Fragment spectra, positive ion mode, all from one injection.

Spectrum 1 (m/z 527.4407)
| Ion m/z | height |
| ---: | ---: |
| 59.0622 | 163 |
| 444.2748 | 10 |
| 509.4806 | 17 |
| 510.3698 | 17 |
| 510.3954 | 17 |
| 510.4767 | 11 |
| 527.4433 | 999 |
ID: Ion formula C30H59N2O5+; adduct and structure open. This ion alone may not settle the call. tR 5.9 min.

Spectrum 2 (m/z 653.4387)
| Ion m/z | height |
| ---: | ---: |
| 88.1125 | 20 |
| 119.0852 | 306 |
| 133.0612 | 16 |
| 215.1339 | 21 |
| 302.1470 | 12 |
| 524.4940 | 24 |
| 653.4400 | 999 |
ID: Tentative composition C40H61O7+. This ion alone may not settle the call. (p = 0.79). tR 5.4 min.
Peak formulas, by exact mass: 653.4400: precursor; 119.0852: C9H11+

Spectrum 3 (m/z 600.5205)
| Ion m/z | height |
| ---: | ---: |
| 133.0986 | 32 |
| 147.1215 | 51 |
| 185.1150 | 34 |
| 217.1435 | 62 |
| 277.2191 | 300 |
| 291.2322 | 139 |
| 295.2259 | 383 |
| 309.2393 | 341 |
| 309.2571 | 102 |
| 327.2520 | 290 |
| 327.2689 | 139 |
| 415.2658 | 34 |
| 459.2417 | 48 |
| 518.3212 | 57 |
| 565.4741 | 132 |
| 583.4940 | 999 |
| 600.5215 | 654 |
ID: Ion C35H70NO6+, likely [M+NH4]+ of C35H66O6; structure open. (p = 0.72). tR 6.1 min.
Peak formulas, by exact mass: 600.5215: precursor; 583.4940: C35H67O6+ (loss of NH3); 327.2689: C23H35O+; 327.2520: C19H35O4+; 309.2571: C23H33+; 295.2259: C18H31O3+; 291.2322: C19H31O2+; 217.1435: C11H21O4+

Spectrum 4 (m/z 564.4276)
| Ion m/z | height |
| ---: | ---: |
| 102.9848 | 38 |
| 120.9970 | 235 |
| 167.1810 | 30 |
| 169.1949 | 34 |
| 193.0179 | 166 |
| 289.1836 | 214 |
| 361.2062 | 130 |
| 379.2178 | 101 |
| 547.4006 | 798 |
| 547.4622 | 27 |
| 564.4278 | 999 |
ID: Tentatively Propanoic acid, 3,3'-sulfonylbis-, didodecyl ester, CCCCCCCCCCCCOC(=O)CCS(=O)(=O)CCC(=O)OCCCCCCCCCCCC or a related isomer (C30H58O6S, [M+NH4]+). (p = 0.61). tR 5.9 min.
Ranked candidates for C30H58O6S [M+NH4]+: Propanoic acid, 3,3'-sulfonylbis-, didodecyl ester, CCCCCCCCCCCCOC(=O)CCS(=O)(=O)CCC(=O)OCCCCCCCCCCCC, p=0.61; not listed, p=0.39
Peak formulas, by exact mass: 564.4278: precursor; 547.4006: C30H59O6S+ (loss of NH3); 289.1836: C15H29O3S+; 169.1949: C12H25+; 102.9848: C3H3O2S+

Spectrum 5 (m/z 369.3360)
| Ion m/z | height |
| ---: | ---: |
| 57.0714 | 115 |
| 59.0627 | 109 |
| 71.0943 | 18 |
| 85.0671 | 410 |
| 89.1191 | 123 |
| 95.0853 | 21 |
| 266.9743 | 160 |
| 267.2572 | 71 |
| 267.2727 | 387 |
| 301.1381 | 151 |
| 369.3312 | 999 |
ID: Tentative composition C23H45O3+. A better scan would help confirm this. tR 5.6 min.

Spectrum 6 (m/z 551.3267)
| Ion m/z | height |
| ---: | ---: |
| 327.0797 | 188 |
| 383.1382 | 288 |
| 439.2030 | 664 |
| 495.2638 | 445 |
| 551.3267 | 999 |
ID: [M+H]+ of C34H47O4P; best candidate, uncertain: bis(2,4-ditert-butylphenyl) phenyl phosphate, CC(C)(C)c1ccc(OP(=O)(Oc2ccccc2)Oc2ccc(C(C)(C)C)cc2C(C)(C)C)c(C(C)(C)C)c1. Likely class: Organic phosphoric acids and derivatives. (p = 0.55). tR 5.6 min.
Ranked candidates for C34H47O4P [M+H]+: bis(2,4-ditert-butylphenyl) phenyl phosphate, CC(C)(C)c1ccc(OP(=O)(Oc2ccccc2)Oc2ccc(C(C)(C)C)cc2C(C)(C)C)c(C(C)(C)C)c1, p=0.55; not listed, p=0.45
Peak formulas, by exact mass: 551.3267: precursor; 495.2638: C30H40O4P+ (loss of C4H8); 439.2030: C26H32O4P+; 327.0797: C18H16O4P+

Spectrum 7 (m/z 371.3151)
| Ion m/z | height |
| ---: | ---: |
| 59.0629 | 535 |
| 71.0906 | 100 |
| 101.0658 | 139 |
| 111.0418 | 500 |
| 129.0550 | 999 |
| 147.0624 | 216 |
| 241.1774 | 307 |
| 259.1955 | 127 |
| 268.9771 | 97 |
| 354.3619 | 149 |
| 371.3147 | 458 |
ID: Ion formula C22H43O4+; adduct and structure open. A better scan would help confirm this. tR 5.5 min.

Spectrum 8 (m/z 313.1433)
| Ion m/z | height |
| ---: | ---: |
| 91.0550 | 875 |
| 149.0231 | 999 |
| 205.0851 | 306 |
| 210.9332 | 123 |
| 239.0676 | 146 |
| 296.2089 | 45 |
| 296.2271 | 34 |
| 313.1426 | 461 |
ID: [M+H]+ of C19H20O4; probably Benzyl butyl phthalate, CCCCOC(=O)c1ccccc1C(=O)OCc1ccccc1 or a near isomer. Likely class: Benzene and substituted derivatives. (p = 0.72). tR 5.5 min.
Ranked candidates for C19H20O4 [M+H]+: Benzyl butyl phthalate, CCCCOC(=O)c1ccccc1C(=O)OCc1ccccc1, p=0.72; not listed, p=0.28
Peak formulas, by exact mass: 313.1426: precursor; 205.0851: C12H13O3+; 149.0231: C8H5O3+; 91.0550: C7H7+

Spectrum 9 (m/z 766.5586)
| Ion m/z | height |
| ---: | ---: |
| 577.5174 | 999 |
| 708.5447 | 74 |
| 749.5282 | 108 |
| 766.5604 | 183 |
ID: Tentative composition C40H81NO10P+. tR 5.9 min.
Peak formulas, by exact mass: 766.5604: precursor; 577.5174: C37H69O4+

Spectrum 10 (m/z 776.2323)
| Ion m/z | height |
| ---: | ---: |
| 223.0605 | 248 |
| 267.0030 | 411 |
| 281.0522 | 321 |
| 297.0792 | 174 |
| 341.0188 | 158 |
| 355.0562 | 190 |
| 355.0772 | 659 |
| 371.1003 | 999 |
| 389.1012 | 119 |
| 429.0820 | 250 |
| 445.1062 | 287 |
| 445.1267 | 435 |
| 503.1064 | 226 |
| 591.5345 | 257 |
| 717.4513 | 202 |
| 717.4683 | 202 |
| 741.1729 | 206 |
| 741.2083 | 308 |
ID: Reads as siloxane background ion. A better scan would help confirm this. (p = 0.93). tR 5.6 min.

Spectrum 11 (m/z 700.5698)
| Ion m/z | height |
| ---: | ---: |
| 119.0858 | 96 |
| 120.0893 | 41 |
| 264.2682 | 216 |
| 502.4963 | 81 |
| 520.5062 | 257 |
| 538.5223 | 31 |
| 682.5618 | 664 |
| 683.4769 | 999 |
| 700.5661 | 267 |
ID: Tentatively the lipid HexCer 34:1;O2 (C40H77NO8, [M+H]+). (p = 0.53). tR 6.1 min.
Peak formulas, by exact mass: 700.5661: precursor; 682.5618: C40H76NO7+ (loss of H2O); 520.5062: C34H66NO2+; 502.4963: C34H64NO+; 264.2682: C18H34N+; 119.0858: C9H11+

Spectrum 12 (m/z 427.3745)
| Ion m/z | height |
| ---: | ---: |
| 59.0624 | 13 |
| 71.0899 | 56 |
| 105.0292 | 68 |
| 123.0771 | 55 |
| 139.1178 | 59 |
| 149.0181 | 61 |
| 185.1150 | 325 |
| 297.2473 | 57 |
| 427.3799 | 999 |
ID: Ion formula C26H51O4+; adduct and structure open. A better scan would help confirm this. tR 5.9 min.

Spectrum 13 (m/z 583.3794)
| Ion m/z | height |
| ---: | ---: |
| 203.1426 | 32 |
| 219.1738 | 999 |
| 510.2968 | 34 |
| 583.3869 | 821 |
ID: Tentative composition C33H51N4O5+. (p = 0.57). tR 5.7 min.
Ranked candidates for C33H47N3O5 [M+NH4]+: CC(C)(C)c1cc(Cn2c(=O)[nH]c(=O)n(Cc3cc(C(C)(C)C)c(O)c(C(C)(C)C)c3)c2=O)cc(C(C)(C)C)c1O, p=0.28; not listed, p=0.72
Peak formulas, by exact mass: 583.3869: precursor; 219.1738: C15H23O+

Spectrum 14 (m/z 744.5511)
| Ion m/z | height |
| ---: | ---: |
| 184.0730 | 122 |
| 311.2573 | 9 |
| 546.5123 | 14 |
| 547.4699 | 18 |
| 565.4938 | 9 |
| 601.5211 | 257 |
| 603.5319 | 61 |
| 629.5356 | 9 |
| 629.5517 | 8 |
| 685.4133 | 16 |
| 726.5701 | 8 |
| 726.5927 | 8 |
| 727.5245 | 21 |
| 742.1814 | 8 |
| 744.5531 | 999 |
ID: Tentative composition C41H79NO8P+. Likely class: Glycerophospholipids. (p = 0.77). tR 6.0 min.
Peak formulas, by exact mass: 744.5531: precursor; 727.5245: C41H76O8P+ (loss of NH3); 603.5319: C39H71O4+; 601.5211: C39H69O4+; 547.4699: C35H63O4+; 546.5123: C32H68NO5+; 184.0730: C5H15NO4P+

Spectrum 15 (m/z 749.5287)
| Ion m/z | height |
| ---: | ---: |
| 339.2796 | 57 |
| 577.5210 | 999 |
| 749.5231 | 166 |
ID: Ion C40H78O10P+, likely [M+H]+ of C40H77O10P; structure open. Likely class: Glycerophospholipids. (p = 0.82). tR 5.9 min.
Peak formulas, by exact mass: 577.5210: C37H69O4+

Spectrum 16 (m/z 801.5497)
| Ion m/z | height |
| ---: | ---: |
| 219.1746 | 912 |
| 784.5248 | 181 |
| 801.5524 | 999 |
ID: [M+NH4]+ of C48H69N3O6; best candidate, uncertain: Irganox 3114, CC(C)(C)c1cc(Cn2c(=O)n(Cc3cc(C(C)(C)C)c(O)c(C(C)(C)C)c3)c(=O)n(Cc3cc(C(C)(C)C)c(O)c(C(C)(C)C)c3)c2=O)cc(C(C)(C)C)c1O. Likely class: Benzene and substituted derivatives. (p = 0.65). tR 5.8 min.
Ranked candidates for C48H69N3O6 [M+NH4]+: Irganox 3114, CC(C)(C)c1cc(Cn2c(=O)n(Cc3cc(C(C)(C)C)c(O)c(C(C)(C)C)c3)c(=O)n(Cc3cc(C(C)(C)C)c(O)c(C(C)(C)C)c3)c2=O)cc(C(C)(C)C)c1O, p=0.65; not listed, p=0.35
Peak formulas, by exact mass: 801.5524: precursor; 784.5248: C48H70N3O6+ (loss of NH3); 219.1746: C15H23O+

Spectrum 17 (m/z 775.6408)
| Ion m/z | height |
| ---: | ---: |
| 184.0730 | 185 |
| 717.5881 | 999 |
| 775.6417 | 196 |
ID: Tentative composition C42H88N4O6P+. This ion alone may not settle the call. (p = 0.62). tR 6.2 min.
Peak formulas, by exact mass: 775.6417: precursor; 717.5881: C40H82N2O6P+ (loss of C2H6N2); 184.0730: C5H15NO4P+

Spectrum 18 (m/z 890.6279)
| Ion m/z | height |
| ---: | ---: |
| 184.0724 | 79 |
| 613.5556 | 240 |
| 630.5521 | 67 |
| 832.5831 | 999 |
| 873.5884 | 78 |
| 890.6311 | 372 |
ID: Tentative composition C48H90NO11S+. What was isolated is the M+2 isotope of that ion. tR 6.3 min.

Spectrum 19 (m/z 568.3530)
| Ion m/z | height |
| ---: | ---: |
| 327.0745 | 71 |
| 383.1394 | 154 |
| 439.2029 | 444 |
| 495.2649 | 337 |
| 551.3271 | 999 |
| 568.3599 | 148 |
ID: Ion C34H51NO4P+, likely [M+NH4]+ of C34H47O4P; structure open. (p = 0.90). tR 5.6 min.
Ranked candidates for C34H47O4P [M+NH4]+: bis(2,4-ditert-butylphenyl) phenyl phosphate, CC(C)(C)c1ccc(OP(=O)(Oc2ccccc2)Oc2ccc(C(C)(C)C)cc2C(C)(C)C)c(C(C)(C)C)c1, p=0.22; CC(C)(C)c1ccc(OP(=O)(Oc2ccc(C(C)(C)C)cc2)Oc2ccc(C(C)(C)C)cc2C(C)(C)C)cc1 (in silico), p=0.12; not listed, p=0.66
Peak formulas, by exact mass: 568.3599: precursor; 551.3271: C34H48O4P+ (loss of NH3); 495.2649: C30H40O4P+ (loss of C4H11N); 439.2029: C26H32O4P+; 383.1394: C22H24O4P+

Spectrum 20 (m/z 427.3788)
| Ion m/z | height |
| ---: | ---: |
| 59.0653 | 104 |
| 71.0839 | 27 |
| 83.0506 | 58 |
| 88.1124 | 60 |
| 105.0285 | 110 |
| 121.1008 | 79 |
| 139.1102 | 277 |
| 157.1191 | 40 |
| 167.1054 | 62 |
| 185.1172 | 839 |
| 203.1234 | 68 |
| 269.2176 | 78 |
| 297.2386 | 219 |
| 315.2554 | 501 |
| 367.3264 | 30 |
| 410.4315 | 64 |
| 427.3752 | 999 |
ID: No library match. No formula scored well. Low-mass fragments fit 121.1008 C9H13+, 88.1124 C5H14N+. tR 5.5 min.

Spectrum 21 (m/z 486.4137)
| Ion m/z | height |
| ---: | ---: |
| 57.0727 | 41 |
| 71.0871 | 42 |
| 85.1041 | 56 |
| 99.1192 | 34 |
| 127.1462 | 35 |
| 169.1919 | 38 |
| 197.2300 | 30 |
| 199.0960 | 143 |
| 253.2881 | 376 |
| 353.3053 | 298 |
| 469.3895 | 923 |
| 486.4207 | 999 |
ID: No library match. Formula candidates: C28H56NO5+ 0.91. Top candidate: [M+NH4]+ of C28H52O5. If C28H56NO5+: fragment formulas: 469.3895 C28H53O5+, 353.3053 C22H41O3+, 253.2881 C18H37+, 199.0960 C10H15O4+. Mass differences fit NH3 to 469.3895. tR 5.8 min.

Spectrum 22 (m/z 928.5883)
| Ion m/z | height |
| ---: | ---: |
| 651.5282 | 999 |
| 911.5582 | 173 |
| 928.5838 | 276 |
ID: Tentatively the lipid PI 40:6 (C49H83O13P, [M+NH4]+). (p = 0.58). tR 5.9 min.

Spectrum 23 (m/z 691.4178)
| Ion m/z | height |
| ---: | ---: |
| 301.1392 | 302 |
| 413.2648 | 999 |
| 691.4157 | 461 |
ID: Ion C40H60NaO8+, likely [M+Na]+ of C40H60O8; structure open. (p = 0.75). tR 5.5 min.
Peak formulas, by exact mass: 691.4157: precursor; 413.2648: C24H38NaO4+

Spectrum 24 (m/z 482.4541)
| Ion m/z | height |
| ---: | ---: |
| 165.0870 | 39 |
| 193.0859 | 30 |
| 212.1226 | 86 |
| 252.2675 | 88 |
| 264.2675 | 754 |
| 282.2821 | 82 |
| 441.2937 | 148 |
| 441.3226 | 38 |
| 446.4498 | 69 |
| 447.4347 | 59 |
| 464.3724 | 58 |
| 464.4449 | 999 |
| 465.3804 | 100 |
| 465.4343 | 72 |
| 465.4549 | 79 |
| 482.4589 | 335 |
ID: Tentatively the lipid Cer 30:1;O2 (C30H59NO3, [M+H]+). A better scan would help confirm this. (p = 0.54). tR 5.5 min.
Peak formulas, by exact mass: 482.4589: precursor; 464.4449: C30H58NO2+ (loss of H2O); 264.2675: C18H34N+; 252.2675: C17H34N+

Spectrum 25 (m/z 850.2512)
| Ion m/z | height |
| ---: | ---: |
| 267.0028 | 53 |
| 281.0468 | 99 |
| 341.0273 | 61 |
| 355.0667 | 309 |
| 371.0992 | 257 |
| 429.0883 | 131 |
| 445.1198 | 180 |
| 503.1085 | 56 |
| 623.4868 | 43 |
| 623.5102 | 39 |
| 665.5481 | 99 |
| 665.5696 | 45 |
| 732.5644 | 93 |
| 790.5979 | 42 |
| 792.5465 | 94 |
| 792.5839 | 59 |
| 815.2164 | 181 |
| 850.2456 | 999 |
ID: Reads as siloxane background ion. A better scan would help confirm this. (p = 0.93). tR 6.2 min.

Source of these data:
Organism or sample type: Mus musculus
Sample: material: dorsal root ganglia; time: 16 weeks of age; strain: C57BL/6; treatment: control diet
Study: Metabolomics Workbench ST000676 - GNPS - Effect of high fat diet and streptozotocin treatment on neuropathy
